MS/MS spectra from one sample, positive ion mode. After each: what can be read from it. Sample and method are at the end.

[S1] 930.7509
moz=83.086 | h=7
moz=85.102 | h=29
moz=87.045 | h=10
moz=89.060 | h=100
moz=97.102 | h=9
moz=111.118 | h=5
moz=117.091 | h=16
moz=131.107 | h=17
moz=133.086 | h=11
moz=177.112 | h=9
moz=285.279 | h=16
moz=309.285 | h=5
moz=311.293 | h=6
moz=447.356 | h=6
Fragments with one fitting formula: 131.107 C7H15O2+, 117.091 C6H13O2+, 97.102 C7H13+, 89.060 C4H9O2+, 87.045 C4H7O2+, 85.102 C6H13+, 83.086 C6H11+. Often a marker: 89.060 (polyethylene glycol unit); isomers are possible. It comes off at 6.8 min.

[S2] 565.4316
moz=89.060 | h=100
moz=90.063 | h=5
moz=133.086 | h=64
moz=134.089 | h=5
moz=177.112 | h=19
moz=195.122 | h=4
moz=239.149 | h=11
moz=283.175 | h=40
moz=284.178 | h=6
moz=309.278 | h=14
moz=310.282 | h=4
C30H61O9+; most likely C30H60O9 as [M+H]+. No structure assigned. It comes off at 5.4 min.
Peaks: m/z 309.278 C20H37O2+ | m/z 283.175 C12H27O7+ | m/z 239.149 C10H23O6+ | m/z 195.122 C8H19O5+ | m/z 89.060 C4H9O2+
Possible structures for C30H60O9 [M+H]+ (probability): CCCCCCC(O)CCCCCCCCCCC(=O)OCCOCCOCCOCCOCCOCCO (in silico) (0.16) | other (0.84)

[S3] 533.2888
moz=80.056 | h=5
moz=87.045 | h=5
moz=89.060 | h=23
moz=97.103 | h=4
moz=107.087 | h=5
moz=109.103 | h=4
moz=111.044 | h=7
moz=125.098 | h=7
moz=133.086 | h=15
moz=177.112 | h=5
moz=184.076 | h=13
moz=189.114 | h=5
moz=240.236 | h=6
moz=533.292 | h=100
Fragments with one fitting formula: 111.044 C6H7O2+, 89.060 C4H9O2+. Often a marker: 89.060 (polyethylene glycol unit); isomers are possible. It comes off at 4.4 min.

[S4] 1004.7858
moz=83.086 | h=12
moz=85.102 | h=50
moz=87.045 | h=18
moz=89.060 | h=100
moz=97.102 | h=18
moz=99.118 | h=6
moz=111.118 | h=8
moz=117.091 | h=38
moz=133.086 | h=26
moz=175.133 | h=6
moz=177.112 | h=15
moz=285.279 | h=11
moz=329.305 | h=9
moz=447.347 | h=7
Fragments with one fitting formula: 117.091 C6H13O2+, 97.102 C7H13+, 89.060 C4H9O2+, 87.045 C4H7O2+, 85.102 C6H13+, 83.086 C6H11+. Often a marker: 89.060 (polyethylene glycol unit); isomers are possible. It comes off at 6.5 min.

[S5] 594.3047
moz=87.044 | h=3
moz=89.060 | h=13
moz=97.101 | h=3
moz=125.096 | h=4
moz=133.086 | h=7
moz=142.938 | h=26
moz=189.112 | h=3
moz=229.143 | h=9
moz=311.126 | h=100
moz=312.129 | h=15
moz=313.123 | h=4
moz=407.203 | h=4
Fragments with one fitting formula: 89.060 C4H9O2+. It comes off at 5.0 min.

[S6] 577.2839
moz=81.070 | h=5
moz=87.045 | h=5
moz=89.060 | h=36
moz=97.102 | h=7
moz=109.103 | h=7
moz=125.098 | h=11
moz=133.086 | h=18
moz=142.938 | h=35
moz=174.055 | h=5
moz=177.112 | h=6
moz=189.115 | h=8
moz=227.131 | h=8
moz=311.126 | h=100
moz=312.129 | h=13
Fragments with one fitting formula: 97.102 C7H13+, 89.060 C4H9O2+, 87.045 C4H7O2+. Often a marker: 89.060 (polyethylene glycol unit); isomers are possible. It comes off at 5.0 min.

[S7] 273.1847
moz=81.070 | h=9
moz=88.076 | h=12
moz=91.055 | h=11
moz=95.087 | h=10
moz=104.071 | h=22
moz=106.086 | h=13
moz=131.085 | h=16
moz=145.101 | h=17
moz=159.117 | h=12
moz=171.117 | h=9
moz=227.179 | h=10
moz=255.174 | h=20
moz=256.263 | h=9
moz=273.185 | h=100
The ion is C18H25O2+. It comes off at 4.5 min.
Peaks: m/z 273.185 C18H25O2+ (precursor) | m/z 255.174 C18H23O+ (loss of H2O) | m/z 227.179 C17H23+ (loss of CH2O2) | m/z 171.117 C13H15+ | m/z 159.117 C12H15+ | m/z 145.101 C11H13+ | m/z 131.085 C10H11+ | m/z 91.055 C7H7+ | m/z 81.070 C6H9+

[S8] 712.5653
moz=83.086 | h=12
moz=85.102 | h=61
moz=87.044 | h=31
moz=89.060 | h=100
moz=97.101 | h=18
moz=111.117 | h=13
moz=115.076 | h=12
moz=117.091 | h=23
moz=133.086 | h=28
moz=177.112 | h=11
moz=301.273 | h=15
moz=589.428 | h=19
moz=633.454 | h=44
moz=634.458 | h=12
Fragments with one fitting formula: 117.091 C6H13O2+, 115.076 C6H11O2+, 111.117 C8H15+, 97.101 C7H13+, 89.060 C4H9O2+, 87.044 C4H7O2+, 85.102 C6H13+, 83.086 C6H11+. Often a marker: 89.060 (polyethylene glycol unit); isomers are possible. It comes off at 6.1 min.

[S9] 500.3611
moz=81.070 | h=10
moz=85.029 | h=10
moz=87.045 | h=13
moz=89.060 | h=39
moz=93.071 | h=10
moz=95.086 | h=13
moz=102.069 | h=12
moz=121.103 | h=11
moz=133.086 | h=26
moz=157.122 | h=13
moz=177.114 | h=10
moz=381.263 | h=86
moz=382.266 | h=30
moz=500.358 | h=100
Fragments with one fitting formula: 95.086 C7H11+, 89.060 C4H9O2+, 87.045 C4H7O2+, 85.029 C4H5O2+, 81.070 C6H9+. Often a marker: 89.060 (polyethylene glycol unit); isomers are possible. It comes off at 4.2 min.

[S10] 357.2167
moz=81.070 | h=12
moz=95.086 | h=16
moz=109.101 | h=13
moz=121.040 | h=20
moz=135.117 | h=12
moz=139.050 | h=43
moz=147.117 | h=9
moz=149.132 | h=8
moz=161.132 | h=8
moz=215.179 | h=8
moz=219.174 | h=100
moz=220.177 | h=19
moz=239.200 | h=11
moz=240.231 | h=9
Fragments with one fitting formula: 149.132 C11H17+, 147.117 C11H15+, 139.050 C6H7N2O2+, 135.117 C10H15+, 109.101 C8H13+, 95.086 C7H11+, 81.070 C6H9+. Ranked ion formulas (unconfirmed): C21H29N2O3+ (score 0.47, explains 74%). It comes off at 4.7 min.

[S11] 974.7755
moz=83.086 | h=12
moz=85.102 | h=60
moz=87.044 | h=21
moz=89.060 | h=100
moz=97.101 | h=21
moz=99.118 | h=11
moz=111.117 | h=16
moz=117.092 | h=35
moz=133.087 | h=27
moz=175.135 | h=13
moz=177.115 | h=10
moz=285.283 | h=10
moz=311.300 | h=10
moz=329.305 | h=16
Fragments with one fitting formula: 111.117 C8H15+, 97.101 C7H13+, 89.060 C4H9O2+, 87.044 C4H7O2+, 85.102 C6H13+, 83.086 C6H11+. Often a marker: 89.060 (polyethylene glycol unit); isomers are possible. It comes off at 6.7 min.

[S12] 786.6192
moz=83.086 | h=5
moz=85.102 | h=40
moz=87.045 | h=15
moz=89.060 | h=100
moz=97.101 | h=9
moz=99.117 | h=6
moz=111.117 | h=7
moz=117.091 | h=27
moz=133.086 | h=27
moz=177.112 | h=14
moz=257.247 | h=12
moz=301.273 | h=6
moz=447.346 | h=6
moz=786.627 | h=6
Fragments with one fitting formula: 117.091 C6H13O2+, 111.117 C8H15+, 99.117 C7H15+, 97.101 C7H13+, 89.060 C4H9O2+, 87.045 C4H7O2+, 85.102 C6H13+, 83.086 C6H11+. Often a marker: 89.060 (polyethylene glycol unit); isomers are possible. It comes off at 5.9 min.

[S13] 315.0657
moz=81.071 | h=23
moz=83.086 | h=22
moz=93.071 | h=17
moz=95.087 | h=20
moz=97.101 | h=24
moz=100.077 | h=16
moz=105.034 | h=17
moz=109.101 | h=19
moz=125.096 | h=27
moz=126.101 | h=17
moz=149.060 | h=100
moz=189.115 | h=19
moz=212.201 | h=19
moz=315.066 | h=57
Tentatively 4-((4-Isopropoxyphenyl)sulfonyl)phenol, CC(C)Oc1ccc(S(=O)(=O)c2ccc(O)cc2)cc1 (C15H16O4S, [M+Na]+). Likely class: Benzene and substituted derivatives. Another ion of the same compound would help confirm this. It comes off at 4.5 min.
Peaks: m/z 315.066 C15H16NaO4S+ (precursor) | m/z 149.060 C9H9O2+ | m/z 125.096 C8H13O+ | m/z 109.101 C8H13+ | m/z 105.034 C7H5O+ | m/z 97.101 C7H13+ | m/z 83.086 C6H11+

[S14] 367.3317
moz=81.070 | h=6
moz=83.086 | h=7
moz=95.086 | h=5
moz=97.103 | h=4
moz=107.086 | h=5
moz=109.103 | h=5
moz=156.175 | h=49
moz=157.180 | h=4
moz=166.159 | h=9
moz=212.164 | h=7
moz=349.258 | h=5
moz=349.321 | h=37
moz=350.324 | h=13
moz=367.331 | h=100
C22H43N2O2+; most likely C22H42N2O2 as [M+H]+. No structure assigned. It comes off at 4.7 min.
Peaks: m/z 367.331 C22H43N2O2+ (precursor) | m/z 349.321 C22H41N2O+ (loss of H2O) | m/z 212.164 C12H22NO2+ | m/z 166.159 C11H20N+ | m/z 156.175 C10H22N+ | m/z 107.086 C8H11+ | m/z 95.086 C7H11+ | m/z 83.086 C6H11+ | m/z 81.070 C6H9+
Possible structures (probability): O=C1CCCCCCCCCCC(=O)NCCCCCCCCCCN1 as [M+H]+ (in silico) (0.09) | 1,13-diazacyclotetracosane-2,14-dione, O=C1CCCCCCCCCCNC(=O)CCCCCCCCCCN1 as [M+H]+ (0.09) | 12-(10-aminodecylamino)-12-oxododecanoic acid, NCCCCCCCCCCNC(=O)CCCCCCCCCCC(=O)O as [M+H-H2O]+ (0.03) | other (0.79)

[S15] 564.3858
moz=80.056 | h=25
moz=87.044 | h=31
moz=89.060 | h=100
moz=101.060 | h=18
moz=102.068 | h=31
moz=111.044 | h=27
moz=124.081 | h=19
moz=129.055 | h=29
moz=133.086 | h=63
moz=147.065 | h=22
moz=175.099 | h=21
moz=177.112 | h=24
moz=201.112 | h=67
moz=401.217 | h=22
Fragments with one fitting formula: 147.065 C6H11O4+, 129.055 C6H9O3+, 111.044 C6H7O2+, 101.060 C5H9O2+, 89.060 C4H9O2+, 87.044 C4H7O2+. Often a marker: 89.060 (polyethylene glycol unit); isomers are possible. It comes off at 4.4 min.

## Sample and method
Listed for the study as a whole: Homo sapiens, environmental samples
Instrument: Orbitrap (Q-Exactive)
Study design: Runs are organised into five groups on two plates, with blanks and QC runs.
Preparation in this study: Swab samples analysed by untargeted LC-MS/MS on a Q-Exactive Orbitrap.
Sample: material: swab
